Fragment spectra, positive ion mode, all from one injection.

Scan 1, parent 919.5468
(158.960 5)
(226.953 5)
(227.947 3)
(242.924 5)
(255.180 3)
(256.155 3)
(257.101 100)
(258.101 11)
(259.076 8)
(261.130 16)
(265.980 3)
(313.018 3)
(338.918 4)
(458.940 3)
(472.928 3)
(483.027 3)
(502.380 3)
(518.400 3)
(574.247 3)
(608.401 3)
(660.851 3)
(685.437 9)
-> Tentative composition C47H85O13P2+. A better scan would help confirm this. Confidence 0.73. Elutes at 11.9 min.
Fragment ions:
261.130: C19H17O+
257.101: C12H17O6+
158.960: CH5O5P2+

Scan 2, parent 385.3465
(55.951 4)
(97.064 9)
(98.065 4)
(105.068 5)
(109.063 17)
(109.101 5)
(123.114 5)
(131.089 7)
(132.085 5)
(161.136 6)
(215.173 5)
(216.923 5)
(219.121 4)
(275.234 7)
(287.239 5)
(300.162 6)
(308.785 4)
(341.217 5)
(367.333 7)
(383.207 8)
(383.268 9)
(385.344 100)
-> Tentative composition C27H45O+. Elutes at 11.8 min.

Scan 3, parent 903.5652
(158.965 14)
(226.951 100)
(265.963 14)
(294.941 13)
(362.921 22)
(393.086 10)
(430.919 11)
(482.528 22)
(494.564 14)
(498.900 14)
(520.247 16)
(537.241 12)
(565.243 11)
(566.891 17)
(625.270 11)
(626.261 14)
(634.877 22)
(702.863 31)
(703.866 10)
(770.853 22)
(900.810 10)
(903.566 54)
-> Tentative composition C55H75N4O7+. A better scan would help confirm this. Some main peaks are unassigned, so the spectrum may be mixed. Elutes at 11.9 min.

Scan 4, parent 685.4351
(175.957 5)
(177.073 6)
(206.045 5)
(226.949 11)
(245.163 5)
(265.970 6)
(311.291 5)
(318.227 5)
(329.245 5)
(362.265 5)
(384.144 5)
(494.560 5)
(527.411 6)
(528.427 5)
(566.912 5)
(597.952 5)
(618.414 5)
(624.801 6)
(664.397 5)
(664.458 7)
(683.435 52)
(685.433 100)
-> Ion formula C42H63NaO4P+; adduct and structure open. Another ion of the same compound would help confirm this. Elutes at 12.0 min.

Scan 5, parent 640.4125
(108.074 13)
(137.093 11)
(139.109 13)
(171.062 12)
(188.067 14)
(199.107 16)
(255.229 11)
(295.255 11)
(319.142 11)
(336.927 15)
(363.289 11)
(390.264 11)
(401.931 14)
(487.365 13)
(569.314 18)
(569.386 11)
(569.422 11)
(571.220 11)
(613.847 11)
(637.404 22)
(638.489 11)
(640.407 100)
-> Tentative composition C33H60NaO10+. The selected precursor is its M+1 isotope peak. Elutes at 11.7 min.

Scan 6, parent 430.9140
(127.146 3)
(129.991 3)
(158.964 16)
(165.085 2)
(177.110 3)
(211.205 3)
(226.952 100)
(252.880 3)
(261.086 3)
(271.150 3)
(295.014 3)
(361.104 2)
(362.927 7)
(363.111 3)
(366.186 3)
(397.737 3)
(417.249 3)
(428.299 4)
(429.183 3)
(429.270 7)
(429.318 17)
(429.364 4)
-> Likely inorganic or metal-containing ion. Confidence 0.80. Elutes at 11.7 min.

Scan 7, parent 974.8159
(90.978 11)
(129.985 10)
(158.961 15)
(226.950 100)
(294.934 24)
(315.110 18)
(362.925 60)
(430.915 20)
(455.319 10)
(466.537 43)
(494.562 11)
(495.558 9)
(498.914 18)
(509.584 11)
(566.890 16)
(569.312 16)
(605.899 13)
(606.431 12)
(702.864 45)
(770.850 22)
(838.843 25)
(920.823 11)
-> Tentative composition C63H108NO6+. Some main peaks are unassigned, so the spectrum may be mixed. Elutes at 12.1 min.

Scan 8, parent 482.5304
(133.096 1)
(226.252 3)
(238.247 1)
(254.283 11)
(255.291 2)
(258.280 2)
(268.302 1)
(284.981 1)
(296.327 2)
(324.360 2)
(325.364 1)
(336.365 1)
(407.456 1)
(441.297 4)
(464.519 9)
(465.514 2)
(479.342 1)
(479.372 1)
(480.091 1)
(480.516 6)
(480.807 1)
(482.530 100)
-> C32H68NO+; most likely C32H67NO as [M+H]+. No structure assigned. Class: Organonitrogen compounds. A better scan would help confirm this. Confidence 0.82. Elutes at 12.2 min.
Ranked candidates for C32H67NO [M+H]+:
N-hexadecylhexadecan-1-amine oxide, CCCCCCCCCCCCCCCC[NH+]([O-])CCCCCCCCCCCCCCCC: 24%
something else: 76%
Fragment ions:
482.530: precursor
464.519: C32H66N+ (loss of H2O)
324.360: C22H46N+ (loss of C10H22O)
268.302: C18H38N+
258.280: C16H36NO+
254.283: C17H36N+
226.252: C15H32N+

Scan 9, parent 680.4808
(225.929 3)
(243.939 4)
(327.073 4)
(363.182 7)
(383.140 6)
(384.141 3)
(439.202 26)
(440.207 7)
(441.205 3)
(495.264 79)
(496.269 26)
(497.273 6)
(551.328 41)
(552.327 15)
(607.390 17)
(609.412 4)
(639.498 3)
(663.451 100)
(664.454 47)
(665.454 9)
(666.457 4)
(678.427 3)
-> Tentative composition C42H67NO4P+. Class: Organic phosphoric acids and derivatives. Confidence 0.86. Elutes at 11.8 min.
Fragment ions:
663.451: C42H64O4P+ (loss of NH3)
607.390: C38H56O4P+ (loss of C4H11N)
552.327: C33H47NO4P+ (loss of C9H20)
551.328: C34H48O4P+ (loss of C8H19N)
495.264: C30H40O4P+ (loss of C12H27N)
439.202: C26H32O4P+
383.140: C22H24O4P+

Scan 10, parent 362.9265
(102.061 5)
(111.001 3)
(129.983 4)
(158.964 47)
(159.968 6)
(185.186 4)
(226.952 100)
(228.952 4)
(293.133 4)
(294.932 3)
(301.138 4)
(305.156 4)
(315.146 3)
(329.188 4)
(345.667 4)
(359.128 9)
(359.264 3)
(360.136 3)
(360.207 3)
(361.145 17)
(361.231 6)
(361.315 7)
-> Likely inorganic or metal-containing ion. Confidence 0.80. Elutes at 11.9 min.

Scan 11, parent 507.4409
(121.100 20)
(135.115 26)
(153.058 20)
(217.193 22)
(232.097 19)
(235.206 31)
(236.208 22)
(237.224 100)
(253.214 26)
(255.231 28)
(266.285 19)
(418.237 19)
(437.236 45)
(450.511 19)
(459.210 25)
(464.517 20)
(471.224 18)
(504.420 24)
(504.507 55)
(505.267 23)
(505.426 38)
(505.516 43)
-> Tentative composition C32H59O4+. Elutes at 12.0 min.

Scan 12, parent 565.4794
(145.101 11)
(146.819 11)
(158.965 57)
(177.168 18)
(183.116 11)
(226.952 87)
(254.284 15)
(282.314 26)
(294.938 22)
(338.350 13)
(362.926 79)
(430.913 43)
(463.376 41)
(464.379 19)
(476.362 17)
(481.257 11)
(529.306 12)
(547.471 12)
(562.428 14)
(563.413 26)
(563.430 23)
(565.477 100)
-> Tentative composition C35H65O5+. A better scan would help confirm this. Some main peaks are unassigned, so the spectrum may be mixed. Elutes at 11.9 min.

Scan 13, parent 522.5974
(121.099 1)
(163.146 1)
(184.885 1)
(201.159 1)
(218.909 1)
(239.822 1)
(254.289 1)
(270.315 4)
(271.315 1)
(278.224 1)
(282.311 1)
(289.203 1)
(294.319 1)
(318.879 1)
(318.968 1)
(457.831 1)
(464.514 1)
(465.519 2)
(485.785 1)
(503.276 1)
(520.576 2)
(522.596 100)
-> Tentative composition C36H76N+. Elutes at 11.8 min.

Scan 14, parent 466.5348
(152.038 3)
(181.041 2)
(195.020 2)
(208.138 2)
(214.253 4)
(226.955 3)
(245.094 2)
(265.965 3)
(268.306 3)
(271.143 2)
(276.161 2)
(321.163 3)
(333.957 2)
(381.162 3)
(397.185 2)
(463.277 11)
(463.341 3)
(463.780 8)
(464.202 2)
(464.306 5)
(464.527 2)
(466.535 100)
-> Tentative composition C32H68N+. A better scan would help confirm this. Elutes at 11.9 min.

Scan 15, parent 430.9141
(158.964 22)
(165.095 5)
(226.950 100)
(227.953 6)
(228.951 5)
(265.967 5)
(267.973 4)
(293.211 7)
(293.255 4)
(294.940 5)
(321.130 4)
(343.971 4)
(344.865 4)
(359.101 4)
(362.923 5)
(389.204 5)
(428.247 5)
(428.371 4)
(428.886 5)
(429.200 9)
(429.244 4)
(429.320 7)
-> Likely inorganic or metal-containing ion. Confidence 0.80. Elutes at 12.2 min.

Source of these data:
Organism or sample type: Cyanobacteria
Acquired on: maXis
Preparation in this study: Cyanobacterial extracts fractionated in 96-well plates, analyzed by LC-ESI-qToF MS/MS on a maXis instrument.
Method: LC-ESI-qToF MS/MS, maXis
Project: Cyanobacteria
MassIVE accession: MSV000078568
